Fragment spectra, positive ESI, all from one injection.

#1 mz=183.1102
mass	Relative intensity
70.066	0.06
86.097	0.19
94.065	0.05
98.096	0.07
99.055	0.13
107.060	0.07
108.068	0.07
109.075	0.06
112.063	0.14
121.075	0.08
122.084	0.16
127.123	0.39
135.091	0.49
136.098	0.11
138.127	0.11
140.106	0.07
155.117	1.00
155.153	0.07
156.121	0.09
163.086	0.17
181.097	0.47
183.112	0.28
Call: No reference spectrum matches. Formula: undetermined. Fragments with one fitting formula: 127.123 C7H15N2+, 98.096 C6H12N+, 86.097 C5H12N+, 70.066 C4H8N+. Often a marker: 86.097 (leucine or isoleucine immonium); isomers are possible. It comes off at 174 s.

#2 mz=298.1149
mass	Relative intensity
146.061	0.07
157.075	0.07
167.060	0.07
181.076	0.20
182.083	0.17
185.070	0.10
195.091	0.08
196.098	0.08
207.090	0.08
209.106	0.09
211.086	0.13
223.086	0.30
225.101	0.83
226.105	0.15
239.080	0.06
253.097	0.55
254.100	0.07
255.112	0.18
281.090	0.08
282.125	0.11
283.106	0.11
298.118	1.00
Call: Likely calcium adduct ion: CaC7H22N4O6+. Confidence 0.65. It comes off at 209 s.

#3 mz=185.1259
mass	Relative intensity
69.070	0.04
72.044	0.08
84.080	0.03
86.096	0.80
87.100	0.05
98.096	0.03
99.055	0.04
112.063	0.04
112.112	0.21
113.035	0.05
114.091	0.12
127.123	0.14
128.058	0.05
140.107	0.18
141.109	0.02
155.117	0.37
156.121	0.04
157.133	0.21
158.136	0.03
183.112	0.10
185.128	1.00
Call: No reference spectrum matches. Formula: undetermined. Fragments with one fitting formula: 86.096 C5H12N+. Often a marker: 86.096 (leucine or isoleucine immonium); isomers are possible. It comes off at 143 s.

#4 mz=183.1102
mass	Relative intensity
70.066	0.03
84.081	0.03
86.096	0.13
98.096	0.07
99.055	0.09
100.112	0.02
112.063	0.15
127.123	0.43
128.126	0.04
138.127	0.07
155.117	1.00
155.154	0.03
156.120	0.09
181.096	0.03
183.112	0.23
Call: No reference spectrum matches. Formula: undetermined. Fragments with one fitting formula: 127.123 C7H15N2+, 98.096 C6H12N+, 86.096 C5H12N+. It comes off at 204 s.

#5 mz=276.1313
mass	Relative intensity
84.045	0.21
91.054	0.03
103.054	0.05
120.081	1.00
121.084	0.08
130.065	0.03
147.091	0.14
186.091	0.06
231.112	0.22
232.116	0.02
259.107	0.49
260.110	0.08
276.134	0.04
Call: Peaks explained: 259.107 C14H15N2O3+, 231.112 C13H15N2O2+, 186.091 C12H12NO+, 147.091 C9H11N2+, 120.081 C8H10N+, 84.045 C4H6NO+. [M+H]+ of C14H17N3O3; probably Cyclo(S-Phe-S-Gln), NC(=O)CCC1NC(=O)C(Cc2ccccc2)NC1=O or a near isomer. Confidence 0.74. It comes off at 85 s.
Structure candidates for C14H17N3O3 [M+H]+, most likely first: 0.74 Cyclo(S-Phe-S-Gln), NC(=O)CCC1NC(=O)C(Cc2ccccc2)NC1=O; 0.26 something else

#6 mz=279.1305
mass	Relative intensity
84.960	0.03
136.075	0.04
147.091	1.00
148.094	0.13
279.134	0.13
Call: [M+H]+ of C14H18N2O4, probably alpha-ribazole, Cc1cc2ncn(C3OC(CO)C(O)C3O)c2cc1C. Confidence 0.79. It comes off at 99 s.
Structure candidates for C14H18N2O4 [M+H]+, most likely first: 0.79 alpha-ribazole, Cc1cc2ncn(C3OC(CO)C(O)C3O)c2cc1C; 0.21 something else

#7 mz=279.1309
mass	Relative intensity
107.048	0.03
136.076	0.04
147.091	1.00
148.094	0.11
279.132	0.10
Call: [M+H]+ of C14H18N2O4, probably alpha-ribazole, Cc1cc2ncn(C3OC(CO)C(O)C3O)c2cc1C. Class: Nucleoside and nucleotide analogues. Confidence 0.79. It comes off at 126 s.
Structure candidates for C14H18N2O4 [M+H]+, most likely first: 0.79 alpha-ribazole, Cc1cc2ncn(C3OC(CO)C(O)C3O)c2cc1C; 0.21 something else

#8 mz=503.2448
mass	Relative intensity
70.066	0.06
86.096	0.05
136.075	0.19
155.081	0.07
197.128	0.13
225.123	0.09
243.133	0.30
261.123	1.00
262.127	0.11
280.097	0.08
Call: Main product ions: 261.123 C14H17N2O3+, 243.133 C11H19N2O4+. Best ion formula, uncertain: C25H35N4O7+. Confidence 0.52. It comes off at 118 s.

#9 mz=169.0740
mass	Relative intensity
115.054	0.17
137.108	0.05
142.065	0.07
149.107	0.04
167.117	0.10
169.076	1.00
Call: Main product ions: 142.065 C10H8N+, 115.054 C9H7+. Tentatively Norharman, c1ccc2c(c1)[nH]c1cnccc12 (C11H8N2, [M+H]+). Class: Indoles and derivatives. Confidence 0.54. It comes off at 193 s.
Structure candidates for C11H8N2 [M+H]+, most likely first: 0.54 Norharman, c1ccc2c(c1)[nH]c1cnccc12; 0.04 5-Carboline, c1ccc2c(c1)[nH]c1ccncc12; 0.42 something else

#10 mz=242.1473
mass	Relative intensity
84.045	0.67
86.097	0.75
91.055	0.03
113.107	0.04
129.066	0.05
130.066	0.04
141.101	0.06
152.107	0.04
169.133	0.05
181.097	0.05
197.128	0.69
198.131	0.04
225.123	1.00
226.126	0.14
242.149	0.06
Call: [M+H]+ of C11H19N3O3; a weak lead is CC(C)CC1NC(=O)C(CCC(N)=O)NC1=O or something close to it. Confidence 0.62. It comes off at 82 s.
Structure candidates for C11H19N3O3 [M+H]+, most likely first: 0.62 CC(C)CC1NC(=O)C(CCC(N)=O)NC1=O; 0.03 3-(5-butan-2-yl-3,6-dioxopiperazin-2-yl)propanamide, CCC(C)C1NC(=O)C(CCC(N)=O)NC1=O (in silico); 0.35 something else

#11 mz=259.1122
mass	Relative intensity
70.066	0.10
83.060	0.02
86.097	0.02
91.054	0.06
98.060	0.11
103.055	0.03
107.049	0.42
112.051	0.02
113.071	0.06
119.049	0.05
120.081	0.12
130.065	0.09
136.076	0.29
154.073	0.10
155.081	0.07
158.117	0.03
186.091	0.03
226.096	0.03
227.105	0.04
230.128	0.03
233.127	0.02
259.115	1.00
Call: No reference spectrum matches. Formula: undetermined. Fragments with one fitting formula: 120.081 C8H10N+, 113.071 C5H9N2O+, 91.054 C7H7+, 86.097 C5H12N+, 83.060 C4H7N2+, 70.066 C4H8N+. Often a marker: 120.081 (phenylalanine immonium), 70.066 (proline immonium); isomers are possible. It comes off at 138 s.

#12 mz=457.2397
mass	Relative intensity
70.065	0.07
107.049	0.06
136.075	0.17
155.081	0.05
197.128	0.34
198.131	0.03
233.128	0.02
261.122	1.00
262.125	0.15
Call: [M+H]+ of C24H32N4O5; a weak lead is Mabetailiamide, CC(C)C1NC(=O)C2CCCN2C(=O)C(Cc2ccc(O)cc2)NC(=O)C2CCCN2C1=O or something close to it. Confidence 0.60. It comes off at 110 s.
Structure candidates for C24H32N4O5 [M+H]+, most likely first: 0.60 Mabetailiamide, CC(C)C1NC(=O)C2CCCN2C(=O)C(Cc2ccc(O)cc2)NC(=O)C2CCCN2C1=O; 0.40 something else

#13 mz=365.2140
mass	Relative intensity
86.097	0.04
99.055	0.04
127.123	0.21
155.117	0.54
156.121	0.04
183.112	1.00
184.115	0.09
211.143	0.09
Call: Possibly a dimer of the ion at 183.112. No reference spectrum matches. Ranked ion formulas (unconfirmed): C13H29N6O6+ 0.08. Fragments with one fitting formula: 127.123 C7H15N2+. It comes off at 203 s.

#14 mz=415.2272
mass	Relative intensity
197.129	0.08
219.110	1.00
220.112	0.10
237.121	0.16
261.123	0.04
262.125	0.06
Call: Best ion formula, uncertain: C20H32N4NaO4+. Confidence 0.80. It comes off at 100 s.

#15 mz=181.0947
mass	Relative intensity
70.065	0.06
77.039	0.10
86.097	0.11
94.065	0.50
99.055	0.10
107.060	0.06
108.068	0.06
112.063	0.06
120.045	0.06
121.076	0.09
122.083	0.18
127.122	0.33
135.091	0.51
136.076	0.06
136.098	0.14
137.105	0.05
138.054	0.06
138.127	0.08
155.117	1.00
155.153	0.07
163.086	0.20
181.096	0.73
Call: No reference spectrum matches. Formula: undetermined. Fragments with one fitting formula: 86.097 C5H12N+, 70.065 C4H8N+. It comes off at 172 s.

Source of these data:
Species: Burkholderia
Acquired on: impact
Sample: extract: ethyl acetate; time: 48 h; medium: LB
Project: Burkholderia trimethoprim LB
